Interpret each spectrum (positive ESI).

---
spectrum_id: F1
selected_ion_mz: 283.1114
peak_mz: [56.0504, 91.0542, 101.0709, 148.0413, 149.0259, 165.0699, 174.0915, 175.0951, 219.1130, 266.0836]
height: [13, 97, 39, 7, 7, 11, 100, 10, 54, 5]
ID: Ranked ion formulas (unconfirmed): C13H19N2O3S+ (score 0.80, explains 79%). If right, neutral C13H18N2O3S, [M+H]+. If C13H19N2O3S+: assigned ions: 266.0836 C13H16NO3S+, 219.1130 C12H15N2O2+, 174.0915 C11H12NO+, 165.0699 C5H13N2O2S+, 101.0709 C4H9N2O+, 91.0542 C7H7+, 56.0504 C3H6N+. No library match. tR 200 s.

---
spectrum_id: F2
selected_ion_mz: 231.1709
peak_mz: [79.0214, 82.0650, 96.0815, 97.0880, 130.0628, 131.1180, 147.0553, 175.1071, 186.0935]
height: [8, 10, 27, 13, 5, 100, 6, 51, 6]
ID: Low-mass fragments fit 131.1180 C6H15N2O+, 96.0815 C6H10N+, 82.0650 C5H8N+. Ranked ion formulas (unconfirmed): C11H23N2O3+ (score 0.29, explains 80%). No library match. tR 232 s.

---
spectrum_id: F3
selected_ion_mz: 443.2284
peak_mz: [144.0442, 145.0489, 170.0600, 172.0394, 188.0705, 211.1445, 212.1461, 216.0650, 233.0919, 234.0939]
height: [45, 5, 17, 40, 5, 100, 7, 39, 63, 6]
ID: Best ion formula, uncertain: C23H31N4O5+. (p = 0.59). tR 250 s.
Peaks: 144.0442: C9H6NO+; 170.0600: C11H8NO+; 172.0394: C10H6NO2+; 188.0705: C11H10NO2+; 211.1445: C11H19N2O2+; 216.0650: C12H10NO3+; 233.0919: C12H13N2O3+

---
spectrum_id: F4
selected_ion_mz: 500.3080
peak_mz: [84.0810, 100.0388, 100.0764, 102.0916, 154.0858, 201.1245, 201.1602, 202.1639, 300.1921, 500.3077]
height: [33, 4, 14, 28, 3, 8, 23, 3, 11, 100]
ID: Low-mass fragments fit 102.0916 C5H12NO+, 100.0764 C5H10NO+, 100.0388 C4H6NO2+, 84.0810 C5H10N+. Possible markers: 84.0810 (lysine or pipecolate immonium). No formula scored well. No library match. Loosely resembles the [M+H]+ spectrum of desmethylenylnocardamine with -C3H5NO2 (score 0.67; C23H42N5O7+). tR 255 s.

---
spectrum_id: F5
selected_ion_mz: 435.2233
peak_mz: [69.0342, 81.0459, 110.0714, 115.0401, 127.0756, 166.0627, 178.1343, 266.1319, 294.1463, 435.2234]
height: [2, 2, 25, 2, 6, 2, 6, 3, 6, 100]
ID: Low-mass fragments fit 127.0756 C7H11O2+, 110.0714 C5H8N3+, 69.0342 C4H5O+. Possible markers: 110.0714 (histidine immonium). No formula scored well. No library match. tR 256 s.

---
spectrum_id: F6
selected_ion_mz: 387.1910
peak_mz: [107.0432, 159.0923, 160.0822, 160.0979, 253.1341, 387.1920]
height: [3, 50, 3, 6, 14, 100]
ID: Low-mass fragments fit 159.0923 C10H11N2+. Possible markers: 159.0923 (tryptophan immonium). Ranked ion formulas (unconfirmed): C21H27N2O5+ (score 0.39, explains 65%). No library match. tR 260 s.

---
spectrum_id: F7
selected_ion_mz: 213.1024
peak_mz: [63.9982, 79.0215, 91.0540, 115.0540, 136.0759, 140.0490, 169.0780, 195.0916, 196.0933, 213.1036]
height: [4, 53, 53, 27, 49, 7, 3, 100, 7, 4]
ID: Ion C13H13N2O+, likely [M+H]+ of C13H12N2O; structure open. (p = 0.72). tR 265 s.
Structure candidates for C13H12N2O [M+H]+, most likely first: Cordysinin C, CC(O)c1nccc2c1[nH]c1ccccc12, p=13%; something else, p=87%
Peaks: 91.0540: C7H7+; 115.0540: C9H7+ loss of C4H6N2O; 136.0759: C8H10NO+ loss of C5H3N; 140.0490: C10H6N+ loss of C3H7NO; 195.0916: C13H11N2+ loss of H2O; 213.1036: C13H13N2O+ (precursor)

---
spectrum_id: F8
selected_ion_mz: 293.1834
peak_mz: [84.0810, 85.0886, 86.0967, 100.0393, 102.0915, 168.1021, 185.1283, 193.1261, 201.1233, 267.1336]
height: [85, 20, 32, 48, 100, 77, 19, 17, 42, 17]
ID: Low-mass fragments fit 102.0915 C5H12NO+, 100.0393 C4H6NO2+, 86.0967 C5H12N+, 84.0810 C5H10N+. Possible markers: 86.0967 (leucine or isoleucine immonium), 84.0810 (lysine or pipecolate immonium). No formula scored well. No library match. tR 268 s.

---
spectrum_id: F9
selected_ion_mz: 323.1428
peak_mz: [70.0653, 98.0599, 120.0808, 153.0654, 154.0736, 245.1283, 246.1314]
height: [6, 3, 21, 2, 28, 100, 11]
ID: Ranked ion formulas (unconfirmed): C16H23N2O3S+ (score 0.51, explains 100%). If right, neutral C16H22N2O3S, [M+H]+. If C16H23N2O3S+: main product ions: 245.1283 C14H17N2O2+, 120.0808 C8H10N+, 70.0653 C4H8N+. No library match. tR 271 s.

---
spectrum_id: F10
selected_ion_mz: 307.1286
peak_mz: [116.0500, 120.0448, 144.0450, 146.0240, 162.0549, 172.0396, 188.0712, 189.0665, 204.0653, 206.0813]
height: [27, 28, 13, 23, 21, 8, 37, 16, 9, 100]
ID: Ion C15H19N2O5+, likely [M+H]+ of C15H18N2O5; structure open. (p = 0.71). tR 278 s.
Peaks: 116.0500: C8H6N+; 120.0448: C7H6NO+; 144.0450: C9H6NO+; 162.0549: C9H8NO2+; 172.0396: C10H6NO2+; 188.0712: C11H10NO2+; 189.0665: C10H9N2O2+; 204.0653: C11H10NO3+; 206.0813: C11H12NO3+

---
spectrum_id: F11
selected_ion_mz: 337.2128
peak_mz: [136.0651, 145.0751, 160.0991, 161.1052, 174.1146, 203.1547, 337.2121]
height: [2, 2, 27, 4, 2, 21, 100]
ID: Ranked ion formulas (unconfirmed): C18H29N2O4+ (score 0.26, explains 83%). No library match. tR 280 s.

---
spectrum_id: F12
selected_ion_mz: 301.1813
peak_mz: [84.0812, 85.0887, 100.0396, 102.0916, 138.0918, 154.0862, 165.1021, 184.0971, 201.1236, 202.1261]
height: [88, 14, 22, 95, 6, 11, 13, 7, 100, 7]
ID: Low-mass fragments fit 138.0918 C8H12NO+, 100.0396 C4H6NO2+, 84.0812 C5H10N+. Possible markers: 84.0812 (lysine or pipecolate immonium). No formula scored well. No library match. tR 281 s.

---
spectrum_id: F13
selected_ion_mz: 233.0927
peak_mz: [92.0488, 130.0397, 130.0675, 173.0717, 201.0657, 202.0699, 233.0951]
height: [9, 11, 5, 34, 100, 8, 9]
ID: Tentatively methyl 3-(4-oxo-3H-quinazolin-2-yl)propanoate, COC(=O)CCc1nc2ccccc2c(=O)[nH]1 (C12H12N2O3, [M+H]+). Likely class: Diazanaphthalenes. (p = 0.61). tR 301 s.
Structure candidates for C12H12N2O3 [M+H]+, most likely first: methyl 3-(4-oxo-3H-quinazolin-2-yl)propanoate, COC(=O)CCc1nc2ccccc2c(=O)[nH]1, p=61%; something else, p=39%
Peaks: 92.0488: C6H6N+; 173.0717: C10H9N2O+ loss of C2H4O2; 201.0657: C11H9N2O2+ loss of CH4O

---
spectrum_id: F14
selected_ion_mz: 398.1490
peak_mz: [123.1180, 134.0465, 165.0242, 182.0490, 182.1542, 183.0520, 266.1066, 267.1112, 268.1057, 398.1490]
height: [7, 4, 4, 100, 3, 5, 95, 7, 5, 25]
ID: Tentatively 2-Methylthioribosyl-trans-zeatin, CSc1nc(NCC=C(C)CO)c2ncn(C3OC(CO)C(O)C3O)c2n1 (C16H23N5O5S, [M+H]+). (p = 0.69). tR 313 s.
Structure candidates for C16H23N5O5S [M+H]+, most likely first: 2-Methylthioribosyl-trans-zeatin, CSc1nc(NCC=C(C)CO)c2ncn(C3OC(CO)C(O)C3O)c2n1, p=69%; something else, p=31%
Peaks: 134.0465: C5H4N5+; 266.1066: C11H16N5OS+; 398.1490: C16H24N5O5S+ (precursor)

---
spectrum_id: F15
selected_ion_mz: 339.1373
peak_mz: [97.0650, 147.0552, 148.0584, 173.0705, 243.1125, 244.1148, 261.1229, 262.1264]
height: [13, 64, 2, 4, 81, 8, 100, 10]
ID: Ranked ion formulas (unconfirmed): C16H23N2O4S+ (score 0.77, explains 92%). If right, neutral C16H22N2O4S, [M+H]+. If C16H23N2O4S+: fragment formulas: 261.1229 C14H17N2O3+, 243.1125 C14H15N2O2+, 173.0705 C10H9N2O+, 147.0552 C8H7N2O+, 97.0650 C6H9O+. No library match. tR 320 s.

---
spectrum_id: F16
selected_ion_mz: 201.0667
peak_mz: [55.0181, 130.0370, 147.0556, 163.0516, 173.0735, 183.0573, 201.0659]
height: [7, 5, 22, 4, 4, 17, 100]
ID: The ion is C11H9N2O2+. Possibly formed in the source. tR 328 s.

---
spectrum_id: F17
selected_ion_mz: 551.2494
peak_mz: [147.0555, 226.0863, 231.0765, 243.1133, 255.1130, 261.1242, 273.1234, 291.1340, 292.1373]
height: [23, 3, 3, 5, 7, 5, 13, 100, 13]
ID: Ranked ion formulas (unconfirmed): C29H35N4O7+ (score 0.08, explains 100%). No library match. tR 333 s.

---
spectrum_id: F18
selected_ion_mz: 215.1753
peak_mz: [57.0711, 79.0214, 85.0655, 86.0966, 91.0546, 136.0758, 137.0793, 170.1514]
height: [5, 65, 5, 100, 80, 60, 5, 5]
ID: Best ion formula, uncertain: C11H23N2O2+. Likely class: Carboxylic acids and derivatives. (p = 0.85). tR 344 s.
Peaks: 85.0655: C5H9O+; 86.0966: C5H12N+; 91.0546: C7H7+

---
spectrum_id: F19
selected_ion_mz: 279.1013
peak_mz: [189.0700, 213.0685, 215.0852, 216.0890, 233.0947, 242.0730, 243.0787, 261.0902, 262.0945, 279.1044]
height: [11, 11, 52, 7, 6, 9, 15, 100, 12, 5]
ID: Neutral losses: H2O to 261.0902, CH2O2 + H2O to 215.0852. Ranked ion formulas (unconfirmed): C18H15O3+ (score 0.95, explains 46%). If C18H15O3+: main product ions: 261.0902 C18H13O2+, 215.0852 C17H11+, 189.0700 C15H9+. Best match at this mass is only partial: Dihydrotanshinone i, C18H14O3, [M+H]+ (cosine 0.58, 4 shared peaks). tR 380 s.

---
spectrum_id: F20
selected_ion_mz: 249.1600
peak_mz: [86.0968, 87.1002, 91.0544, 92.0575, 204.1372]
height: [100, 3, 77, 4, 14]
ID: Ion C14H21N2O2+, likely [M+H]+ of C14H20N2O2; structure open. (p = 0.74). tR 382 s.
Structure candidates for C14H20N2O2 [M+H]+, most likely first: 2,3-dimethyl-2-[(2-phenylacetyl)amino]butanamide, CC(C)C(C)(NC(=O)Cc1ccccc1)C(N)=O, p=35%; 4-methyl-2-[(2-phenylacetyl)amino]pentanamide, CC(C)CC(NC(=O)Cc1ccccc1)C(N)=O, p=3%; something else, p=62%
Peaks: 86.0968: C5H12N+; 91.0544: C7H7+

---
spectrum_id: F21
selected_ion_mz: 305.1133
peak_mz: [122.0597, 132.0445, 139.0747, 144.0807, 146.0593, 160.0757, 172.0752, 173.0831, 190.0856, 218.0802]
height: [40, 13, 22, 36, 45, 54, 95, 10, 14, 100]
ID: Ion C15H17N2O5+, likely [M+H]+ of C15H16N2O5; structure open. (p = 0.82). tR 385 s.
Peaks: 122.0597: C7H8NO+; 132.0445: C8H6NO+; 139.0747: C8H11O2+; 144.0807: C10H10N+; 146.0593: C9H8NO+; 160.0757: C10H10NO+; 172.0752: C11H10NO+; 190.0856: C11H12NO2+

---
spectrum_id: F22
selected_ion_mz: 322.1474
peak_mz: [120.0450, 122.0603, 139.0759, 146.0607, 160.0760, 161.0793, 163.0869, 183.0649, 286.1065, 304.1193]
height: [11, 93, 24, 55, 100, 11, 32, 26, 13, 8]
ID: Best ion formula, uncertain: C16H21N2O5+. What was isolated is the M+1 isotope of that ion. (p = 0.76). tR 387 s.

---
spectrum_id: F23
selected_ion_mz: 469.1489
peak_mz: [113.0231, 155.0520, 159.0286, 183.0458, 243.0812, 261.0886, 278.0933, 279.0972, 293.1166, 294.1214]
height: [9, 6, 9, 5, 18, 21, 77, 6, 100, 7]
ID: [M+H]+ of C25H24O9; probably Echoside B, COc1c(-c2ccccc2)cc(OC2OC(C(=O)O)C(O)C(O)C2O)c(-c2ccccc2)c1O or a near isomer. (p = 0.84). tR 407 s.
Structure candidates for C25H24O9 [M+H]+, most likely first: Echoside B, COc1c(-c2ccccc2)cc(OC2OC(C(=O)O)C(O)C(O)C2O)c(-c2ccccc2)c1O, p=38%; something else, p=62%
Peaks: 113.0231: C5H5O3+; 159.0286: C6H7O5+; 243.0812: C18H11O+; 278.0933: C18H14O3+•; 293.1166: C19H17O3+

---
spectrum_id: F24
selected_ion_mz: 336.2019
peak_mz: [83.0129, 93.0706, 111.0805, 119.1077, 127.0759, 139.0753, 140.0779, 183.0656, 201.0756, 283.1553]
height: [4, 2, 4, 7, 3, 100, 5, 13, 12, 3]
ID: Ranked ion formulas (unconfirmed): C15H30NO7+ (score 0.67, explains 62%). If right, neutral C15H26O7, [M+NH4]+. If C15H30NO7+: peaks explained: 183.0656 C9H11O4+, 139.0753 C8H11O2+, 119.1077 C6H15O2+, 83.0129 C4H3O2+. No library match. tR 440 s.

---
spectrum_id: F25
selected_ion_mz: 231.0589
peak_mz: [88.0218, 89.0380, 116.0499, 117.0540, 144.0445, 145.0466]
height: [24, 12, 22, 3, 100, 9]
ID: Tentatively 3-(4,5-dihydro-1,3-thiazole-2-carbonyl)-1H-indole, O=C(C1=NCCS1)c1c[nH]c2ccccc12 (C12H10N2OS, [M+H]+). Likely class: Indoles and derivatives. (p = 0.56). tR 446 s.
Structure candidates for C12H10N2OS [M+H]+, most likely first: 3-(4,5-dihydro-1,3-thiazole-2-carbonyl)-1H-indole, O=C(C1=NCCS1)c1c[nH]c2ccccc12, p=56%; something else, p=44%
Peaks: 88.0218: C3H6NS+; 89.0380: C7H5+; 116.0499: C8H6N+; 144.0445: C9H6NO+ loss of C3H5NS

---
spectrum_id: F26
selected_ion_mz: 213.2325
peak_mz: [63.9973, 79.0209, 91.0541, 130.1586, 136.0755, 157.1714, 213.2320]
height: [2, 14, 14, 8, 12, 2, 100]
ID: The ion is C13H29N2+. A better scan would help confirm this. tR 452 s.

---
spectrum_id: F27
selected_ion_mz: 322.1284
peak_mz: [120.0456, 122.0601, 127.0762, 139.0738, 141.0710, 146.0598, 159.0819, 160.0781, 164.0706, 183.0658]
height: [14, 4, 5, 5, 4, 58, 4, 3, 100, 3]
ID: Ion C16H20NO6+, likely [M+H]+ of C16H19NO6; structure open. (p = 0.88). tR 454 s.
Peaks: 122.0601: C7H8NO+; 127.0762: C7H11O2+; 146.0598: C9H8NO+; 164.0706: C9H10NO2+

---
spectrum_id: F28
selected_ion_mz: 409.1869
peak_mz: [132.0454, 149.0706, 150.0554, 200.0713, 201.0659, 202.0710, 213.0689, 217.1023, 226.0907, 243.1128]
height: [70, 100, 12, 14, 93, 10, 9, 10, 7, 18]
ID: Best ion formula, uncertain: C22H25N4O4+. (p = 0.82). tR 457 s.
Peaks: 132.0454: C8H6NO+; 149.0706: C8H9N2O+; 150.0554: C8H8NO2+; 200.0713: C12H10NO2+; 201.0659: C11H9N2O2+; 217.1023: C17H13+; 243.1128: C14H15N2O2+

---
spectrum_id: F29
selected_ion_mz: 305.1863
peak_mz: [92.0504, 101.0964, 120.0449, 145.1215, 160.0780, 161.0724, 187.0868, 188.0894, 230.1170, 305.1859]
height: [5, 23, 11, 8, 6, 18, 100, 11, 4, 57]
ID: Ranked ion formulas (unconfirmed): C17H25N2O3+ (score 0.60, explains 55%). If right, neutral C17H24N2O3, [M+H]+. If C17H25N2O3+: fragments: 230.1170 C14H16NO2+, 187.0868 C11H11N2O+, 145.1215 C8H17O2+, 120.0449 C7H6NO+, 101.0964 C6H13O+, 92.0504 C6H6N+. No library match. tR 459 s.

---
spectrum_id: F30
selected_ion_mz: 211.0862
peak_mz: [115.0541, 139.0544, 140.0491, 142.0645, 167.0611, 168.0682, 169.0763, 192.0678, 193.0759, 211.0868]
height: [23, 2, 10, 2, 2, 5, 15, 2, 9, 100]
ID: [M+H]+ of C13H10N2O; a weak lead is 1-acetyl beta carboline, CC(=O)c1nccc2c1[nH]c1ccccc12 or something close to it. (p = 0.58). tR 461 s.
Structure candidates for C13H10N2O [M+H]+, most likely first: 1-acetyl beta carboline, CC(=O)c1nccc2c1[nH]c1ccccc12, p=48%; 1-(1H-perimidin-2-yl)ethanone, CC(=O)C1=Nc2cccc3cccc(c23)N1, p=6%; 1-(9H-pyrido[3,4-b]indol-4-yl)ethanone, CC(=O)c1cncc2[nH]c3ccccc3c12, p=3%; something else, p=43%
Peaks: 115.0541: C9H7+ loss of C4H4N2O; 139.0544: C11H7+ loss of C2H4N2O; 140.0491: C10H6N+ loss of C3H5NO; 142.0645: C10H8N+ loss of C3H3NO; 167.0611: C11H7N2+ loss of C2H4O; 168.0682: C11H8N2+•; 169.0763: C11H9N2+ loss of C2H2O; 193.0759: C13H9N2+ loss of H2O; 211.0868: C13H11N2O+ (precursor)

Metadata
Organism or sample type: Streptomyces sp. BRA-346
Mass spectrometer: ESI-qQTOF Impact II
Extract: ethyl acetate crude extract
Medium: TSBY
Method: positive mode UPLC-MS/MS
Study: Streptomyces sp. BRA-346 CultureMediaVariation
